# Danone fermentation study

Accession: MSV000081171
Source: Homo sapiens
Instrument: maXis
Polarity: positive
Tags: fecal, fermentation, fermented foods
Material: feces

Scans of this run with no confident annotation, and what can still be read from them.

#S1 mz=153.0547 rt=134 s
93.033|272 [C6H5O+ (C2H4O2 lost)] 108.078|52 111.044|194 [C6H7O2+ (C2H2O lost)] 122.030|60 125.060|241 [C7H9O2+ (CO lost)] 126.042|69 140.059|57 143.046|43 145.088|47 153.054|999 [C8H9O3+ precursor]
Call: Tentatively Vanillin, COc1cc(C=O)ccc1O or a related isomer (C8H8O3, [M+H]+). Confidence 0.60.
Chance of each structure for C8H8O3 [M+H]+: Vanillin, COc1cc(C=O)ccc1O (39%); not listed (61%)

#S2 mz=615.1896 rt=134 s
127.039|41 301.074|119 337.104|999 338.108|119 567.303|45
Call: Unassigned.

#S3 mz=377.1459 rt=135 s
86.096|93 [C5H12N+] 149.057|122 172.086|176 [C10H10N3+] 198.069|95 216.077|92 [C11H10N3O2+] 243.090|477 [C14H13NO3+•] 359.233|161 375.100|69 375.207|68 377.147|999 [C17H21N4O6+ precursor]
Call: [M+H]+ of C17H20N4O6; best candidate, uncertain: Riboflavin, Cc1cc2nc3c(=O)[nH]c(=O)nc-3n(CC(O)C(O)C(O)CO)c2cc1C. Likely class: Pteridines and derivatives. Confidence 0.58.
Chance of each structure for C17H20N4O6 [M+H]+: Riboflavin, Cc1cc2nc3c(=O)[nH]c(=O)nc-3n(CC(O)C(O)C(O)CO)c2cc1C (58%); Cc1ccc2c(nc3c(=O)[nH]c(=O)nc-3n2CC(O)C(O)C(O)CO)c1C (13%); Cc1cc2nc3[nH]c(=O)n(CC(O)C(O)C(O)CO)c(=O)c3nc2cc1C (3%); not listed (26%)

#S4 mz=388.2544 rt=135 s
89.059|424 95.085|141 [C7H11+] 113.059|209 133.086|427 [C6H13O3+ (*CCOCCOCCO)] 149.097|155 [C10H13O+] 177.113|148 [C8H17O4+ (*CCOCCOCCOCCO)] 207.138|951 [C13H19O2+] 225.144|144 371.228|999 [C16H35O9+ (NH3 lost)] 372.232|170
Call: [M+NH4]+ of C16H34O9, probably Octaethylene glycol, OCCOCCOCCOCCOCCOCCOCCOCCO. A better scan would help confirm this. Confidence 0.78.
Chance of each structure for C16H34O9 [M+NH4]+: Octaethylene glycol, OCCOCCOCCOCCOCCOCCOCCOCCO (78%); not listed (22%)

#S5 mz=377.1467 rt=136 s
120.081|39 [C8H10N+] 149.057|78 172.087|139 [C10H10N3+] 177.070|37 [C14H9+] 198.067|45 [C11H8N3O+] 211.108|40 [C10H15N2O3+] 216.074|45 243.088|502 [C12H11N4O2+] 375.163|49 377.146|999 [C17H21N4O6+ precursor]
Call: [M+H]+ of C17H20N4O6; best candidate, uncertain: Riboflavin, Cc1cc2nc3c(=O)[nH]c(=O)nc-3n(CC(O)C(O)C(O)CO)c2cc1C. Likely class: Pteridines and derivatives. Confidence 0.58.
Chance of each structure for C17H20N4O6 [M+H]+: Riboflavin, Cc1cc2nc3c(=O)[nH]c(=O)nc-3n(CC(O)C(O)C(O)CO)c2cc1C (58%); Cc1ccc2c(nc3c(=O)[nH]c(=O)nc-3n2CC(O)C(O)C(O)CO)c1C (7%); not listed (35%)

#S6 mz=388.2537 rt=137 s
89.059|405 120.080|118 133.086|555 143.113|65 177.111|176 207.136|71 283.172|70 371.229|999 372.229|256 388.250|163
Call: Tentative composition C16H38NO9+.

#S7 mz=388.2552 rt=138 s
89.060|331 [C4H9O2+ (*CCOCCO)] 133.087|271 177.111|205 351.160|43 371.227|999 [C16H35O9+ (NH3 lost)] 372.229|109 388.253|299 [C16H38NO9+ precursor]
Call: [M+NH4]+ of C16H34O9, probably Octaethylene glycol, OCCOCCOCCOCCOCCOCCOCCOCCO. A better scan would help confirm this. Confidence 0.78.
Chance of each structure for C16H34O9 [M+NH4]+: Octaethylene glycol, OCCOCCOCCOCCOCCOCCOCCOCCO (78%); not listed (22%)

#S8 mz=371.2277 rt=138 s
84.047|94 89.059|743 [C4H9O2+] 90.063|113 133.087|928 [C6H13O3+] 177.111|273 [C8H17O4+] 221.143|125 283.173|101 327.202|133 [C14H31O8+ (C2H4O lost)] 369.171|120 371.228|999 [C16H35O9+ precursor]
Call: Tentative composition C16H35O9+. Confidence 0.82.
